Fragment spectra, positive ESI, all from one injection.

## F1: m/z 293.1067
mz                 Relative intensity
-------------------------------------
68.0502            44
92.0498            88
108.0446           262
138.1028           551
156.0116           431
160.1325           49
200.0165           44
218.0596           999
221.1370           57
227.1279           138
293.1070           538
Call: Ion C13H17N4O2S+, likely [M+H]+ of C13H16N4O2S; structure open. RT 4.4 min.
Ranked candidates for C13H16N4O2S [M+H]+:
  0.18 4-amino-N-(4,5,6-trimethylpyrimidin-2-yl)benzenesulfonamide, Cc1nc(NS(=O)(=O)c2ccc(N)cc2)nc(C)c1C
  0.08 CCc1cc(C)nc(NS(=O)(=O)c2ccc(N)cc2)n1
  0.74 other
Peak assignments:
  68.0502 C4H6N+
  92.0498 C6H6N+
  108.0446 C6H6NO+ (loss of C7H11N3OS)
  138.1028 C7H12N3+ (loss of C6H5NO2S)
  156.0116 C6H6NO2S+ (loss of C7H11N3)
  200.0165 C11H6NOS+ (loss of C2H11N3O)
  293.1070 C13H17N4O2S+ (precursor)

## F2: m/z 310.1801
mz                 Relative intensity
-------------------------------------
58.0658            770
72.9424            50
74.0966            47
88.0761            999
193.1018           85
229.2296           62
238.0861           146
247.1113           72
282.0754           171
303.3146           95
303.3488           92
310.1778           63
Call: Tentative composition C20H24NO2+. RT 5.4 min.
Peak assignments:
  58.0658 C3H8N+
  74.0966 C4H12N+
  88.0761 C4H10NO+
  193.1018 C15H13+ (loss of C5H11NO2)
  238.0861 C15H12NO2+ (loss of C5H12)
  310.1778 C20H24NO2+ (precursor)

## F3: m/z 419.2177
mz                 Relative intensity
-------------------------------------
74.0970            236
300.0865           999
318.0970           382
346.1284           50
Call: Formula candidates: C22H31N2O6+ (56% of fragment height). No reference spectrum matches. RT 5.4 min.

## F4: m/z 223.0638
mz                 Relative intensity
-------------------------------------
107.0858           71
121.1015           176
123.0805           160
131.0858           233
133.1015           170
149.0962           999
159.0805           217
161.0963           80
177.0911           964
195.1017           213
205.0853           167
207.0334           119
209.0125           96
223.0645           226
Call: No formula scored well. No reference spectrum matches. RT 5.5 min.

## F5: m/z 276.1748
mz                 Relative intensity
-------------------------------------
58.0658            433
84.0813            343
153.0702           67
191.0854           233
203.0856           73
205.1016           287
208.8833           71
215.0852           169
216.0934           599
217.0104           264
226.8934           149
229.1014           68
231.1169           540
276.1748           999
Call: [M+H]+ of C20H21N, probably cyclobenzaprine, CN(C)CCC=C1c2ccccc2C=Cc2ccccc21. RT 5.9 min.
Ranked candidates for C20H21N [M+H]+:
  0.75 cyclobenzaprine, CN(C)CCC=C1c2ccccc2C=Cc2ccccc21
  0.25 other
Peak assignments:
  58.0658 C3H8N+ dimethyliminium
  84.0813 C5H10N+ (loss of C15H12)
  153.0702 C12H9+ (loss of C8H13N)
  191.0854 C15H11+ (loss of C5H11N)
  203.0856 C16H11+ from *C=C1c2ccccc2C=Cc2ccccc21
  205.1016 C16H13+ from *C=C1c2ccccc2C=Cc2ccccc21
  216.0934 C17H12+•
  231.1169 C18H15+ (loss of C2H7N)
  276.1748 C20H22N+ (precursor)

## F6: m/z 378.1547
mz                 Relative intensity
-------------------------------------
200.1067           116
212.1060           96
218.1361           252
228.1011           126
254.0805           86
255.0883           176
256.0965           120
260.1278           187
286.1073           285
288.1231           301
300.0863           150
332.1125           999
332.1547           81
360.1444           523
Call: Ion C19H24NO7+, likely [M+H]+ of C19H23NO7; structure open. RT 5.7 min.

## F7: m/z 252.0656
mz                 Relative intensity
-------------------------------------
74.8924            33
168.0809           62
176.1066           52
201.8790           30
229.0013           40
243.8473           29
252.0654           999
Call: Tentative composition C15H10NO3+. RT 4.4 min.

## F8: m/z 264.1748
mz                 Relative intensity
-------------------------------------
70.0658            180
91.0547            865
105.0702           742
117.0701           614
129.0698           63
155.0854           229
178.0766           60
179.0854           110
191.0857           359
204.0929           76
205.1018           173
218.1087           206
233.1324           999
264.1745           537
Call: [M+H]+ of C19H21N, probably Nortriptyline, CNCCC=C1c2ccccc2CCc2ccccc21. RT 5.9 min.
Ranked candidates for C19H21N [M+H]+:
  0.75 Nortriptyline, CNCCC=C1c2ccccc2CCc2ccccc21
  0.25 other
Peak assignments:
  70.0658 C4H8N+ (loss of C15H14)
  91.0547 C7H7+ benzyl/tropylium
  105.0702 C8H9+ (loss of C11H13N)
  117.0701 C9H9+ (loss of C10H13N)
  129.0698 C10H9+ (loss of C9H13N)
  155.0854 C12H11+ (loss of C7H11N)
  179.0854 C14H11+ (loss of C5H11N)
  191.0857 C15H11+ (loss of C4H11N)
  205.1018 C16H13+ from *C=C1c2ccccc2CCc2ccccc21
  218.1087 C17H14+•
  233.1324 C18H17+ (loss of CH5N)
  264.1745 C19H22N+ (precursor)

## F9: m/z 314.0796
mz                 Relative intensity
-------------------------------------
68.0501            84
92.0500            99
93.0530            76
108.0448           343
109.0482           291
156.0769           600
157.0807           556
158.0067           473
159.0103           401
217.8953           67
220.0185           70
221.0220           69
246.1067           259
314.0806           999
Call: No formula scored well. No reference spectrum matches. RT 5.6 min.

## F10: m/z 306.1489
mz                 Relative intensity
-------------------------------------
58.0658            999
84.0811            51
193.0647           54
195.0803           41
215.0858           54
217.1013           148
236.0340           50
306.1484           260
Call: Tentative composition C20H20NO2+. RT 4.3 min.
Peak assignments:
  58.0658 C3H8N+
  84.0811 C5H10N+
  193.0647 C14H9O+ (loss of C6H11NO)
  195.0803 C14H11O+ (loss of C6H9NO)
  215.0858 C17H11+ (loss of C3H9NO2)
  217.1013 C17H13+ (loss of C3H7NO2)
  306.1484 C20H20NO2+ (precursor)

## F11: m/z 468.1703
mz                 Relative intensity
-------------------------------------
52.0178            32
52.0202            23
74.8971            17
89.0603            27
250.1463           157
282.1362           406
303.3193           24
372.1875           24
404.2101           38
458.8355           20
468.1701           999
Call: No formula scored well. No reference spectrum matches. RT 4.9 min.

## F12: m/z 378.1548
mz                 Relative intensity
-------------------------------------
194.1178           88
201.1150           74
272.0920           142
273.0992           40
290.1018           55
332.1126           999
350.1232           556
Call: Tentative composition C19H24NO7+. RT 4.7 min.
Peak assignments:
  194.1178 C11H16NO2+ (loss of C8H8O5)
  272.0920 C15H14NO4+ (loss of C4H10O3)
  332.1126 C17H18NO6+ (loss of C2H6O)
  350.1232 C17H20NO7+ (loss of C2H4)

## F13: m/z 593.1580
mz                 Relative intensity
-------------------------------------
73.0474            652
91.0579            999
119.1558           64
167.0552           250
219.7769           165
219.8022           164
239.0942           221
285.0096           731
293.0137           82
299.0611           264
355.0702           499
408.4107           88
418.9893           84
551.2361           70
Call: Reads as siloxane background ion. RT 5.0 min.

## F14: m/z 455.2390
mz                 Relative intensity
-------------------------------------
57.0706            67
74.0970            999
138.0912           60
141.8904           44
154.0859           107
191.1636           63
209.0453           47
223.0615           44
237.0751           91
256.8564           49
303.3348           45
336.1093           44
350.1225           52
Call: No formula scored well. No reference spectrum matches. RT 4.6 min.

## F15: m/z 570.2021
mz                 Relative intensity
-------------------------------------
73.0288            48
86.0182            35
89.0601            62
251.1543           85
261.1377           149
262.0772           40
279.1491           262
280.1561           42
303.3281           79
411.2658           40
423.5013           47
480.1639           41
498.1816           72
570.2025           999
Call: No formula scored well. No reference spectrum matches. RT 4.9 min.

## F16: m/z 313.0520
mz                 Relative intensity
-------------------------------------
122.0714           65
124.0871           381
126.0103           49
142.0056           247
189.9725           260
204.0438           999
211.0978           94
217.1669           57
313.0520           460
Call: Composition C12H14ClN4O2S+; not identified further. RT 5.0 min.

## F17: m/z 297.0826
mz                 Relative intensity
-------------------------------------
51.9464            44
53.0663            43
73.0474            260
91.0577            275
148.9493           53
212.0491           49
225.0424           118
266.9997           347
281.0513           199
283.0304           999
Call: Likely iron adduct ion: FeC10H25O4S+. RT 4.8 min.

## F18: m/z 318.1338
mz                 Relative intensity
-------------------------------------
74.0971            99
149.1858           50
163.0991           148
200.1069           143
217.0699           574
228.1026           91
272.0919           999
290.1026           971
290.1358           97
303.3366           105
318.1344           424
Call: Ion C17H20NO5+, likely [M+H]+ of C17H19NO5; structure open. RT 5.8 min.
Peak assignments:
  74.0971 C4H12N+
  163.0991 C10H13NO+•
  200.1069 C13H14NO+ (loss of C4H6O4)
  228.1026 C14H14NO2+ (loss of C3H6O3)
  272.0919 C15H14NO4+ (loss of C2H6O)
  290.1026 C15H16NO5+ (loss of C2H4)
  318.1344 C17H20NO5+ (precursor)

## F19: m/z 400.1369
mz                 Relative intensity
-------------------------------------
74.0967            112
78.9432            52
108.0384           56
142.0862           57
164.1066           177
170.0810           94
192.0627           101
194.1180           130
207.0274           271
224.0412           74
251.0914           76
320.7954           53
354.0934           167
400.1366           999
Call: Tentative composition C19H23NNaO7+. This ion alone may not settle the call. RT 4.7 min.
Peak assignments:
  74.0967 C4H12N+
  142.0862 C7H12NO2+
  164.1066 C10H14NO+
  170.0810 C8H12NO3+
  194.1180 C11H16NO2+
  207.0274 C8H8NaO5+ (loss of C11H15NO2)
  251.0914 C13H15O5+ (loss of C6H8NNaO2)
  400.1366 C19H23NNaO7+ (precursor)

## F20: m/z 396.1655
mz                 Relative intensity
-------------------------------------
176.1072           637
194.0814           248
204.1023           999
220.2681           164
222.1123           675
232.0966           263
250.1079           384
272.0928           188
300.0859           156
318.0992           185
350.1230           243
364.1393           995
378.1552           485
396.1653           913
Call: Composition C19H26NO8+; not identified further. A better scan would help confirm this. RT 5.1 min.
Peak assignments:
  176.1072 C11H14NO+
  194.0814 C10H12NO3+
  204.1023 C12H14NO2+ (loss of C7H12O6)
  222.1123 C12H16NO3+ (loss of C7H10O5)
  232.0966 C13H14NO3+ (loss of C6H12O5)
  250.1079 C13H16NO4+ (loss of C6H10O4)
  300.0859 C13H16O8+•
  318.0992 C16H16NO6+ (loss of C3H10O2)
  364.1393 C18H22NO7+ (loss of CH4O)
  378.1552 C19H24NO7+ (loss of H2O)
  396.1653 C19H26NO8+ (precursor)

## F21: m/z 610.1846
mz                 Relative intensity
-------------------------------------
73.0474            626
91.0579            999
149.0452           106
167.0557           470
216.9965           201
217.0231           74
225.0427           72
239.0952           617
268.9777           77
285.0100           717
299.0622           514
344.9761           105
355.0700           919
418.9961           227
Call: Reads as siloxane background ion. RT 4.8 min.

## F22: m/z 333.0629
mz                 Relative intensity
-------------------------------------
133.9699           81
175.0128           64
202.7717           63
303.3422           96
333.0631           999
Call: Tentative composition C12H14N4NaO4S+. RT 5.6 min.

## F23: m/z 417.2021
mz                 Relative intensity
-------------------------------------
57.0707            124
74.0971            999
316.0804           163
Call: No formula scored well. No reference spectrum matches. RT 5.9 min.

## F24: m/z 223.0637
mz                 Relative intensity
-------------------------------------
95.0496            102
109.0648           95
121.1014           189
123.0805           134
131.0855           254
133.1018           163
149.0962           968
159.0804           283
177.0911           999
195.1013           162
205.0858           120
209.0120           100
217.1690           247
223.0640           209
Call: No formula scored well. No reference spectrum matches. RT 4.8 min.

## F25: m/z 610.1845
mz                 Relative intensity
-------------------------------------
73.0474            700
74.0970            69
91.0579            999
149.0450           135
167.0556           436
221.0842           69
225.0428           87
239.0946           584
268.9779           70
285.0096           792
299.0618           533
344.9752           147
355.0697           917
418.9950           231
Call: Reads as siloxane background ion. RT 5.4 min.

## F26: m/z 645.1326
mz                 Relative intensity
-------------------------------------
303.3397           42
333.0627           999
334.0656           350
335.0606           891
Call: Formula candidates: C30H26N2NaO13+ (89% of fragment height). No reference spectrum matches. RT 5.6 min.

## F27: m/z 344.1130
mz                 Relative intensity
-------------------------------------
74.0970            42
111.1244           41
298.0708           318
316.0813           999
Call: Ion C18H18NO6+, likely [M+H]+ of C18H17NO6; structure open. RT 5.9 min.
Peak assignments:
  298.0708 C16H12NO5+ (loss of C2H6O)
  316.0813 C16H14NO6+ (loss of C2H4)

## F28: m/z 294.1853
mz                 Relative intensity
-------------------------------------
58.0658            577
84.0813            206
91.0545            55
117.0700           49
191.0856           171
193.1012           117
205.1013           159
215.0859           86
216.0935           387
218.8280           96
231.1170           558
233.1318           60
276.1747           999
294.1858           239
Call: [M+H]+ of C20H23NO, probably E-10-Hydroxyamitriptyline, CN(C)CCC=C1c2ccccc2CC(O)c2ccccc21. Likely class: Dibenzocycloheptenes. RT 4.7 min.
Ranked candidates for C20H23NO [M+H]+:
  0.73 E-10-Hydroxyamitriptyline, CN(C)CCC=C1c2ccccc2CC(O)c2ccccc21
  0.04 CN(C)CCCC1(O)C=c2ccccc2=Cc2ccccc21
  0.04 CN(C)CCCC1(O)c2ccccc2C=Cc2ccccc21
  0.19 other
Peak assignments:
  58.0658 C3H8N+ dimethyliminium
  84.0813 C5H10N+
  91.0545 C7H7+ benzyl/tropylium
  117.0700 C9H9+ (loss of C11H15NO)
  191.0856 C15H11+ (loss of C5H13NO)
  193.1012 C15H13+ (loss of C5H11NO)
  205.1013 C16H13+ (loss of C4H11NO)
  216.0935 C17H12+•
  231.1170 C18H15+ (loss of C2H9NO)
  276.1747 C20H22N+ (loss of H2O)
  294.1858 C20H24NO+ (precursor)

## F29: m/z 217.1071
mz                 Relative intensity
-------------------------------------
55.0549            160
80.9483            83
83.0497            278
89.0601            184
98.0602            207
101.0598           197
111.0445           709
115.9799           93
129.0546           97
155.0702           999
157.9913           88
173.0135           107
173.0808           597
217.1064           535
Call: Tentatively Lactone G (AA-DEG), O=C1CCCCC(=O)OCCOCCO1 (C10H16O5, [M+H]+). RT 5.3 min.
Ranked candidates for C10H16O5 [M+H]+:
  0.51 Lactone G (AA-DEG), O=C1CCCCC(=O)OCCOCCO1
  0.49 other
Peak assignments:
  55.0549 C4H7+ (loss of C6H10O5)
  83.0497 C5H7O+ (loss of C5H10O4)
  89.0601 C4H9O2+ (loss of C6H8O3)
  101.0598 C5H9O2+ (loss of C5H8O3)
  111.0445 C6H7O2+ (loss of C4H10O3)
  129.0546 C6H9O3+ (loss of C4H8O2)
  155.0702 C8H11O3+ (loss of C2H6O2)
  173.0808 C8H13O4+ (loss of C2H4O)
  217.1064 C10H17O5+ (precursor)

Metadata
Mass spectrometer: Q Exactive
Run type: pooled QC
Method: LC-MS/MS positive mode, Q Exactive
Project: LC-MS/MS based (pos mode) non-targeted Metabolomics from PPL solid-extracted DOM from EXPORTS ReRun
Keywords: dom, EXPORTS, Marine Metabolomics
